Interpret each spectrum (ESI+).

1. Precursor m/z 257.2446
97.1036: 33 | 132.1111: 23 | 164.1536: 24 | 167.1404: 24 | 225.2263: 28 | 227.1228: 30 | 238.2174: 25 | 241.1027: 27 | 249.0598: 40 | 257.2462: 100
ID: Best ion formula, uncertain: C16H33O2+. A better scan would help confirm this. Some main peaks are unassigned, so the spectrum may be mixed. Eluted at 83 s.

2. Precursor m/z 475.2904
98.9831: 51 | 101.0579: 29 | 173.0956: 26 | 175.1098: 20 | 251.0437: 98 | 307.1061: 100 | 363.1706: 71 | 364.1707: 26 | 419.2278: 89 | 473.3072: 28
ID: Losses from the precursor: C4H8 to 419.2278. Eluted at 543 s.

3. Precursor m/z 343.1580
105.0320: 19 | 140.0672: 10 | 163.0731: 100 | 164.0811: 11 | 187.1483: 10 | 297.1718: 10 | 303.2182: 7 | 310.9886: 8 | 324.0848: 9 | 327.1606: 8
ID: Tentative formulas, best first: C18H23N4OS+ (score 0.24, explains 53%). Eluted at 92 s.

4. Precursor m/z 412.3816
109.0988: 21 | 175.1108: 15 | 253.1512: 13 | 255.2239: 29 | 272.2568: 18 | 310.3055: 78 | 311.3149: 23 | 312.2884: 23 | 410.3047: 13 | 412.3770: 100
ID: Composition C25H50NO3+; not identified further. A better scan would help confirm this. Some main peaks are unassigned, so the spectrum may be mixed. Eluted at 363 s.

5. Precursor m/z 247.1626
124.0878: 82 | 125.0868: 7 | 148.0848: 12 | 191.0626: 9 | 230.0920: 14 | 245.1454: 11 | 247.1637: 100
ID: Best ion formula, uncertain: C11H23N2O4+. A better scan would help confirm this. Confidence 0.65. Eluted at 489 s.

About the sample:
Sample origin: Homo sapiens
Instrument: maXis
Preparation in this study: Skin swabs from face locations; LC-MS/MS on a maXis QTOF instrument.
Sample metadata: time: day 1, 4 hours after first use; material: facial skin swab; treatment: Colgate facial cleanser
Title: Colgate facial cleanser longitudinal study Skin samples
